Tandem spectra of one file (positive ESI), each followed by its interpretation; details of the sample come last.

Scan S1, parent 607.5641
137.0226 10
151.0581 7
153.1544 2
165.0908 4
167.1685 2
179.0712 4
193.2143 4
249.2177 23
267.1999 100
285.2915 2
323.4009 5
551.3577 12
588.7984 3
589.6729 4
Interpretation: The ion is C39H75O4+. This scan alone may not settle the call. It comes off at 65.2 min.

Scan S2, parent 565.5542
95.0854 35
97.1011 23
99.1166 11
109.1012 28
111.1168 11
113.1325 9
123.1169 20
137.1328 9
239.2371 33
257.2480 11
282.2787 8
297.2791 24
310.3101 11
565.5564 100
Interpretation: Ion formula probably C37H73O3+. Another ion of the same compound would help confirm this. Estimated probability 0.62. It comes off at 65.3 min.
Assigned peaks: 95.0854: C7H11+; 97.1011: C7H13+; 99.1166: C7H15+; 109.1012: C8H13+; 111.1168: C8H15+; 113.1325: C8H17+; 123.1169: C9H15+; 137.1328: C10H17+; 239.2371: C16H31O+; 257.2480: C16H33O2+; 297.2791: C19H37O2+; 565.5564: C37H73O3+ precursor

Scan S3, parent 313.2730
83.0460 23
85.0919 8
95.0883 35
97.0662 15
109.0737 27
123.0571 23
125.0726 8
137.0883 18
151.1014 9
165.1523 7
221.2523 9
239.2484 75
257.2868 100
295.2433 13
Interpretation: The ion is C19H37O3+. This scan alone may not settle the call. Some main peaks are unassigned, so the spectrum may be mixed. It comes off at 65.4 min.

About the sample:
Sample origin: Homo sapiens
MS platform: LTQ Orbitrap Velos
Material: Calu-3 2B4 cells
Method: lipidomics, positive mode
Treatment: mock infection
Time: 12 hours
Data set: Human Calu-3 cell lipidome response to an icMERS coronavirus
